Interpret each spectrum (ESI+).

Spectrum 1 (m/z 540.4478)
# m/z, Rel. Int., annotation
89.0599, 100, 
133.0861, 55, 
177.1126, 15, 
327.2015, 24, C14H31O8+
Annotation: [M+NH4]+ of C28H58O8; a weak lead is CCCCCCCCCCCCCCOCCOCCOCCOCCOCCOCCOCCO or something close to it. Likely class: Organooxygen compounds. tR 7.7 min.
Candidates for C28H58O8 [M+NH4]+, with the chance of each: CCCCCCCCCCCCCCOCCOCCOCCOCCOCCOCCOCCO: 0.61; something else: 0.39

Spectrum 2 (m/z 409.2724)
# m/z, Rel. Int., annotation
57.0340, 10, C3H5O+
69.0702, 11, C5H9+
83.0861, 8, C6H11+
97.1012, 6, C7H13+
112.9999, 79, CH6O4P+
169.0263, 100, C4H10O5P+
367.1957, 5, 
Annotation: C20H42O6P+; most likely C20H41O6P as [M+H]+. No structure assigned. tR 7.7 min.
Candidates for C20H41O6P [M+H]+, with the chance of each: CCCCCCCCCCCCCCCC1OCC(COP(=O)(O)OC)O1 (in silico): 0.19; something else: 0.81

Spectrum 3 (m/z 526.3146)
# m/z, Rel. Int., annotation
57.0705, 18, C4H9+
60.0450, 11, C2H6NO+
71.0859, 13, C5H11+
81.0702, 4, C6H9+
85.1015, 14, C6H13+
88.0395, 67, C3H6NO2+
95.0858, 12, C7H11+
98.9844, 12, H4O4P+
106.0501, 37, C3H8NO3+
155.0106, 31, C3H8O5P+
184.0732, 4, C5H15NO4P+
341.3059, 100, C21H41O3+
342.3095, 8, 
354.3003, 10, C21H40NO3+
421.2725, 12, C21H42O6P+
Annotation: A weak lead: LPS 18:0, C24H48NO9P, [M+H]+. tR 7.7 min.

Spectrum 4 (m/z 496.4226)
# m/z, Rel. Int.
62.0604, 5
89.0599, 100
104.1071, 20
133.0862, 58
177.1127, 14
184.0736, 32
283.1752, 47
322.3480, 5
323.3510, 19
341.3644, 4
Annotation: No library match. Formula: undetermined. By mass alone: 133.0862 C6H13O3+, 104.1071 C5H14NO+, 89.0599 C4H9O2+. Commonly read as 133.0862 (polyethylene glycol unit), 104.1071 (choline), 89.0599 (polyethylene glycol unit), though other structures fit. tR 7.8 min.

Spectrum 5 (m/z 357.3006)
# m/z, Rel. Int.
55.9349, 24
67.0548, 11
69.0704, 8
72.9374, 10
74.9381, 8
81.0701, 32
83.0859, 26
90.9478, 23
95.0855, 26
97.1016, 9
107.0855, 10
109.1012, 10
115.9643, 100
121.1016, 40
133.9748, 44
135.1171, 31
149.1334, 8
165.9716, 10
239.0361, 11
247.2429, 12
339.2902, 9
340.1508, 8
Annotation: The ion is C21H41O4+. Much of the strong signal is not assigned to this ion. tR 7.8 min.

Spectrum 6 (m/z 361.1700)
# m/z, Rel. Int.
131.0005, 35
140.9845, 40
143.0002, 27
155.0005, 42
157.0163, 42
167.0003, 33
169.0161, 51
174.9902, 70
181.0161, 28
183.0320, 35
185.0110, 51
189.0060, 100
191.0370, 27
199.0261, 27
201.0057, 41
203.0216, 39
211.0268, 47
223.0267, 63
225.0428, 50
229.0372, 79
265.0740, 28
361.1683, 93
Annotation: Likely nickel adduct ion: NiC17H35O2S+. tR 7.8 min.

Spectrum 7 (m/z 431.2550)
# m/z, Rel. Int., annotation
113.0000, 44, 
169.0264, 100, 
191.0085, 9, C4H9NaO5P+
278.1613, 4, 
305.0156, 4, 
431.2537, 41, C20H41NaO6P+ precursor
Annotation: Tentative composition C20H41NaO6P+. This scan alone may not settle the call. tR 7.8 min.
Candidates for C20H41O6P [M+Na]+, with the chance of each: CCCCCCCCCCCCCCCC1OCC(COP(=O)(O)OC)O1 (in silico): 0.11; something else: 0.89

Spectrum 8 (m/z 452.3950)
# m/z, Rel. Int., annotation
62.9823, 5, 
73.8821, 6, 
89.0600, 100, 
133.0862, 77, 
239.1491, 55, C10H23O6+
Annotation: [M+NH4]+ of C24H50O6; probably CCCCCCCCCCCCCCOCCOCCOCCOCCOCCO or a near isomer. Likely class: Organooxygen compounds. tR 7.8 min.
Candidates for C24H50O6 [M+NH4]+, with the chance of each: CCCCCCCCCCCCCCOCCOCCOCCOCCOCCO: 0.74; something else: 0.26

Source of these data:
Sample origin: Mus musculus
MS platform: Q Exactive
Method: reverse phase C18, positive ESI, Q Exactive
Extract: methanol-water (1:1)
Material: colon
Study: ABX 3D Mouse Plates 1-16
